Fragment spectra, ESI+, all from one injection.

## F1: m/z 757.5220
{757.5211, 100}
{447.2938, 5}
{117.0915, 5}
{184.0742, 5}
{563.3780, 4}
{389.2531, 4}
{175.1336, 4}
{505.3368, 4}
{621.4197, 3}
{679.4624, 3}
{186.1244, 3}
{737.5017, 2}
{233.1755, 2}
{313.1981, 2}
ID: Best ion formula, uncertain: C42H75N2NaO6P+. This ion alone may not settle the call. It comes off at 565 s.
Annotated peaks: 757.5211 = C42H75N2NaO6P+ precursor; 186.1244 = C11H17NNa+; 175.1336 = C9H19O3+; 117.0915 = C6H13O2+

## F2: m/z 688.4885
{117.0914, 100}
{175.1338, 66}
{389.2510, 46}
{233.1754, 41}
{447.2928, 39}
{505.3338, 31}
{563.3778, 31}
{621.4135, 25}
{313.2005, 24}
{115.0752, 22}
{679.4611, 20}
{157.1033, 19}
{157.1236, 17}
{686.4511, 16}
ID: Tentative formulas, best first: C37H71NO8P+ (score 0.24, explains 88%). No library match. It comes off at 541 s.

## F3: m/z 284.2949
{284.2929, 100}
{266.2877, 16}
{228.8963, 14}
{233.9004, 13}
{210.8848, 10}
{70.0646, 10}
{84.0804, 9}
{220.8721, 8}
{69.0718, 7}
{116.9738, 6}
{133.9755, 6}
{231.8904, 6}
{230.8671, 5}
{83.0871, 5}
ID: Likely formula C18H37NO ([M+H]+, ion C18H38NO+). It comes off at 558 s.

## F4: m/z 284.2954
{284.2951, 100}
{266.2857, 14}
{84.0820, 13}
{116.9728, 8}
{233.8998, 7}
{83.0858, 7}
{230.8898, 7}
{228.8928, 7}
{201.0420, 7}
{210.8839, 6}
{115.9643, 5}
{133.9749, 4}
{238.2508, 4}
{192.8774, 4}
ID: Likely formula C18H37NO ([M+H]+, ion C18H38NO+). It comes off at 557 s.

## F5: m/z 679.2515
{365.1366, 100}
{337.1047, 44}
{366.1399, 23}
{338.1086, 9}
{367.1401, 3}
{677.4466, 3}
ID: Tentative formulas, best first: C40H39O10+ (score 0.12, explains 92%). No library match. It comes off at 550 s.

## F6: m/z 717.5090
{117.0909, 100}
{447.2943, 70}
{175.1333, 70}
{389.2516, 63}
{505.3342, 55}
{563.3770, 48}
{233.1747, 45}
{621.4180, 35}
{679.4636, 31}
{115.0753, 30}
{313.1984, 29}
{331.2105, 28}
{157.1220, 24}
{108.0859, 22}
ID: Tentative formulas, best first: C39H74O9P+ (score 0.36, explains 92%); C46H69O6+ (score 0.20, explains 87%). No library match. It comes off at 554 s.

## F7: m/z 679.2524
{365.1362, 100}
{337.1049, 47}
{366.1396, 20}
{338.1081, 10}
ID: Tentative formulas, best first: C40H39O10+ (score 0.16, explains 93%). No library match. It comes off at 559 s.

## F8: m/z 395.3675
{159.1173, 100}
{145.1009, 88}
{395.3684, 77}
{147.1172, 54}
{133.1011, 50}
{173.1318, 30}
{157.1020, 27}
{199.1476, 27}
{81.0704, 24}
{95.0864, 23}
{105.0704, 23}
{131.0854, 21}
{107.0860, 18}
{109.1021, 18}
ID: Best ion formula, uncertain: C29H47+. Class: Steroids and steroid derivatives. It comes off at 555 s.
Chance of each structure: Ikshusterol, CCC(CCC(C)C1CCC2C3C(O)C=C4CC(O)CCC4(C)C3CCC12C)C(C)C as [M+H-2H2O]+, p=19%; Stigmast-4-ene-3,6-diol, CCC(CCC(C)C1CCC2C3CC(O)C4=CC(O)CCC4(C)C3CCC12C)C(C)C as [M+H-2H2O]+, p=4%; CCC(CCC(C)C1CCC2C3C=CC4=CC=CCC4(C)C3CCC12C)C(C)C as [M+H]+, p=4%; something else, p=73%
Annotated peaks: 395.3684 = C29H47+ precursor; 199.1476 = C15H19+; 173.1318 = C13H17+; 159.1173 = C12H15+; 157.1020 = C12H13+; 147.1172 = C11H15+; 145.1009 = C11H13+; 133.1011 = C10H13+; 131.0854 = C10H11+; 109.1021 = C8H13+; 107.0860 = C8H11+; 105.0704 = C8H9+; 95.0864 = C7H11+; 81.0704 = C6H9+

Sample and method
Sample origin: Homo sapiens
Acquired on: maXis
Preparation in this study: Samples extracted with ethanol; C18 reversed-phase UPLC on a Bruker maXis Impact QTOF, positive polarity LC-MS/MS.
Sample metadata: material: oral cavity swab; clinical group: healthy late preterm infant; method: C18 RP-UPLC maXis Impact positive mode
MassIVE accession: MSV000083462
